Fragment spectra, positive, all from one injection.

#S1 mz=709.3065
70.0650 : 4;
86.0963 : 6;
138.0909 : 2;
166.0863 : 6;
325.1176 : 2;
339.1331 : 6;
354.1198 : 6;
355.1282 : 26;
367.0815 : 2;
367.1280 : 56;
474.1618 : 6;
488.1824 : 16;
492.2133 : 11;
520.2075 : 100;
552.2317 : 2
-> By mass alone: 166.0863 C9H12NO2+, 86.0963 C5H12N+. Ranked ion formulas (unconfirmed): C36H45N4O11+ (98% of fragment height). Observed at 357 s.

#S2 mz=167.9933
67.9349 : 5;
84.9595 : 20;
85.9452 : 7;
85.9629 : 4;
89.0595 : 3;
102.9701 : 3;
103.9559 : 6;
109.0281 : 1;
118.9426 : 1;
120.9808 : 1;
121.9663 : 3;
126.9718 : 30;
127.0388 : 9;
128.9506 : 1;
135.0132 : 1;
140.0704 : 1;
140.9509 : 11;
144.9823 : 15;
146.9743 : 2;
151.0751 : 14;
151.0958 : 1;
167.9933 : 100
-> Likely inorganic or metal-containing ion. Observed at 438 s.

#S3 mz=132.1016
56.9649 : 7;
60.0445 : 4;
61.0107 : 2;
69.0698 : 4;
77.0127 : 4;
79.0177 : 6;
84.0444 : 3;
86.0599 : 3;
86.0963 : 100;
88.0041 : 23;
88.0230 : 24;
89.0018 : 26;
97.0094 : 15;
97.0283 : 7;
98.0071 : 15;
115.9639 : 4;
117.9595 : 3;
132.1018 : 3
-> Likely formula C6H13NO2 ([M+H]+, ion C6H14NO2+). Much of the strong signal is not assigned to this ion. Observed at 188 s.

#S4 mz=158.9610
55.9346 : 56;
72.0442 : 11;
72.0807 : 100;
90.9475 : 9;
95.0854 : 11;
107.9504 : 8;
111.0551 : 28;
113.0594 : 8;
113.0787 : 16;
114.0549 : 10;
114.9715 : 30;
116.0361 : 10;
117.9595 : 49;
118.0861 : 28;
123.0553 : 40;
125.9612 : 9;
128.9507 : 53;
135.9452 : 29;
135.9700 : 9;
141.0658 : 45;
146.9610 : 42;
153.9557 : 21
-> Neutral losses: CH2O to 128.9507, CO2 to 114.9715. Observed at 406 s.

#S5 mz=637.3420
57.0699 : 5 (C4H9+);
67.0542 : 10 (C5H7+);
97.0284 : 20 (C5H5O2+);
109.0284 : 10 (C6H5O2+);
109.1011 : 100 (C8H13+);
127.0387 : 11 (C6H7O3+);
127.1116 : 22 (C8H15O+);
223.1332 : 11 (C13H19O3+);
271.1531 : 2
-> [M+H]+ of C30H52O14; a weak lead is CCC(C)CCCC(=O)OC1C(OC2(CO)OC(COC(C)=O)C(O)C2O)OC(CO)C(O)C1OC(=O)CCCC(C)CC or something close to it. Likely class: Saccharolipids. Observed at 622 s.

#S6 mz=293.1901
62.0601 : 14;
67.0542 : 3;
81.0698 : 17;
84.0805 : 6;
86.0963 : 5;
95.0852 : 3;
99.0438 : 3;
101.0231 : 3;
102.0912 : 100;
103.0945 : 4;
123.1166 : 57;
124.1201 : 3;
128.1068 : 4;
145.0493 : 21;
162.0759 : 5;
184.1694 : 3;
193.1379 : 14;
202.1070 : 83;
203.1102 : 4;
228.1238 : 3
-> By mass alone: 123.1166 C9H15+, 102.0912 C5H12NO+, 84.0805 C5H10N+, 81.0698 C6H9+, 62.0601 C2H8NO+. Observed at 216 s.

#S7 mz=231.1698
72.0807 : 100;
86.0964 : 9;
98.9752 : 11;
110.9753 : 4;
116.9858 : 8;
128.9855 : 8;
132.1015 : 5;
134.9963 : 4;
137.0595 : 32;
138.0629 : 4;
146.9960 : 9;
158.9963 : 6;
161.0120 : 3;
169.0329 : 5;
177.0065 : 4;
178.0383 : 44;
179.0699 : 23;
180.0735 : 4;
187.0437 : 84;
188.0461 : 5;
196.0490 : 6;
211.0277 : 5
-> Likely formula C11H22N2O3 ([M+H]+, ion C11H23N2O3+). Much of the strong signal is not assigned to this ion. Observed at 198 s.

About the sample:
Species: Nicotiana benthamiana
Mass spectrometer: Q Exactive
Preparation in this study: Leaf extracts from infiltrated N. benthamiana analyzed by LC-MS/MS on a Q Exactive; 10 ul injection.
Genotype: expressing PmSPS2
Material: leaf
Treatment: no labeled substrate
Data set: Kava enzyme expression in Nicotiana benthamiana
